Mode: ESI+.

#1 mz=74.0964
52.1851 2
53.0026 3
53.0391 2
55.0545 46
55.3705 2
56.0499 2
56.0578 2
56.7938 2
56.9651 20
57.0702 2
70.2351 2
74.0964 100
Best ion formula, uncertain: C4H12N+. RT = 2.3 min

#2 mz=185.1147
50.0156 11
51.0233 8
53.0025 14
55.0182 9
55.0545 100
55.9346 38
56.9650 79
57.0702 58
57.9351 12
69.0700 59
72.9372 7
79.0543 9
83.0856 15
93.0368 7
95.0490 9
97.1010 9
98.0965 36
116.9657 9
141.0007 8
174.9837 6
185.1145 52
By mass alone: 57.0702 C4H9+. RT = 2.3 min

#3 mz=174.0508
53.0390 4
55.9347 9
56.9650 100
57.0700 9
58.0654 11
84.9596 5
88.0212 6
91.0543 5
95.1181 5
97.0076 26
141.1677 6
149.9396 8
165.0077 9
By mass alone: 91.0543 C7H7+. RT = 2.3 min

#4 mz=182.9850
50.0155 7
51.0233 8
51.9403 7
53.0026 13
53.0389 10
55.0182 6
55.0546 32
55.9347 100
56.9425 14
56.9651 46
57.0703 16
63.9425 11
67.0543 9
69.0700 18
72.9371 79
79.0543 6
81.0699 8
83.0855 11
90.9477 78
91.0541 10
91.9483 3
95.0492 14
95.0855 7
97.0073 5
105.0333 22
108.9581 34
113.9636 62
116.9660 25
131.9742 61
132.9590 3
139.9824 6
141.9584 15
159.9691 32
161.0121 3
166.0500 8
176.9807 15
Likely inorganic or metal-containing ion. RT = 2.3 min

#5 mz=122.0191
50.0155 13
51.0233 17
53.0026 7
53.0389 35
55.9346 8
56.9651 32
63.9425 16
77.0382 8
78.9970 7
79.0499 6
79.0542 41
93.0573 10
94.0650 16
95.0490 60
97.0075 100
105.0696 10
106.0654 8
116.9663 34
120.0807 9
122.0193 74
By mass alone: 77.0382 C6H5+, 51.0233 C4H3+. RT = 2.3 min

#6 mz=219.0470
50.0155 34 C4H2+•
51.0233 54 C4H3+
53.0389 37 C4H5+
55.0181 3
56.9651 24
57.0337 5 C3H5O+
58.0655 5
60.0811 15
75.9346 3
84.0094 3
85.0283 100 C4H5O2+
86.0321 3
95.0491 100 C6H7O+
97.0107 4 C5H5S+
105.0449 14
116.9664 5
141.0005 36 C6H5O2S+ (loss of C6H6)
172.9534 4
194.9430 6
219.0473 60 precursor
Composition C12H11O2S+; not identified further. This scan alone may not settle the call. RT = 2.3 min

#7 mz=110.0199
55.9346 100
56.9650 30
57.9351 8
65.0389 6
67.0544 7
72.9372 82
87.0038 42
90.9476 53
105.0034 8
Likely inorganic or metal-containing ion. RT = 2.3 min

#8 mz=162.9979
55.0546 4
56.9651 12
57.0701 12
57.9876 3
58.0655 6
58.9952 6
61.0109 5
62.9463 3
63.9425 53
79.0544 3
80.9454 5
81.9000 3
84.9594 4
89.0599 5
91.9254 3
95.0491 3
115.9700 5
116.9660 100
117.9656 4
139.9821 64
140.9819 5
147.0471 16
Likely inorganic or metal-containing ion. RT = 2.3 min

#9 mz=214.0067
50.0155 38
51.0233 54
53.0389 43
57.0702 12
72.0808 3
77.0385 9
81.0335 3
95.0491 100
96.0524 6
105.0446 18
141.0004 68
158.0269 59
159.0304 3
Unassigned. RT = 2.3 min

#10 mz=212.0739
50.0155 37 C4H2+•
51.0233 52 C4H3+
52.0266 2
53.0025 7 C3HO+
53.0389 39 C4H5+
55.0181 4
55.0545 10 C4H7+
55.9347 4
56.9651 16
57.0701 6 C4H9+
69.0700 4 C5H9+
70.0652 39 C4H8N+
71.0729 7
74.0150 4
77.0384 9 C6H5+
81.0696 4
84.9595 2
91.0541 2
95.0491 100 C6H7O+
96.0525 7
97.0077 4
105.0447 21
141.0004 67 C6H5O2S+ (loss of C4H9N)
142.0036 4
170.0268 12 C7H8NO2S+ (loss of C3H6)
212.0738 42 precursor
Best ion formula, uncertain: C10H14NO2S+. RT = 2.3 min.
Candidates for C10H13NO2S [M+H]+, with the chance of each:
- 1-(benzenesulfonyl)pyrrolidine, O=S(=O)(c1ccccc1)N1CCCC1 (0.44)
- not listed (0.56)

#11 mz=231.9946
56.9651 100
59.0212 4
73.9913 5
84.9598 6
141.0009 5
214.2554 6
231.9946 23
Reads as calcium adduct ion (CaC12H4N2O+). RT = 2.3 min

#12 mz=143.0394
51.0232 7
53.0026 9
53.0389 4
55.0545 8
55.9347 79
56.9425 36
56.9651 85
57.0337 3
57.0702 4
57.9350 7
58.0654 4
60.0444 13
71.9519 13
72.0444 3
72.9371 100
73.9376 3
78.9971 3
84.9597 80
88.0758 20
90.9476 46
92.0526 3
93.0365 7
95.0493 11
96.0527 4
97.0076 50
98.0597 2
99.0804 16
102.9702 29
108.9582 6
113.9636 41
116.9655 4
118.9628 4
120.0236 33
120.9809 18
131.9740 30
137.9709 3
By mass alone: 95.0493 C6H7O+. RT = 2.4 min

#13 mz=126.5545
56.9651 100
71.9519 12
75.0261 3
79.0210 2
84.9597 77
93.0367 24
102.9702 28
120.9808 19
Likely inorganic or metal-containing ion. RT = 2.4 min

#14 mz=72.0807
53.0025 4
53.0390 5
55.0546 100 C4H7+ (loss of NH3)
55.9346 3
57.0576 4
58.9611 5
59.9614 3
60.9580 37
61.6189 3
62.1997 3
62.6812 3
66.5484 3
72.0808 37 precursor
Composition C4H10N+; not identified further. RT = 2.4 min

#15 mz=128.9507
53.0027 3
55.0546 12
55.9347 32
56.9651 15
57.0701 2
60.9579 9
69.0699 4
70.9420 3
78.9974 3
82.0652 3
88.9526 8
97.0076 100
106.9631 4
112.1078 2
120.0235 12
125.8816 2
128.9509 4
Reads as iron adduct ion (FeC2H3NO2+). RT = 2.4 min

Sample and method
Organism or sample type: Homo sapiens
Acquired on: Q Exactive
Sample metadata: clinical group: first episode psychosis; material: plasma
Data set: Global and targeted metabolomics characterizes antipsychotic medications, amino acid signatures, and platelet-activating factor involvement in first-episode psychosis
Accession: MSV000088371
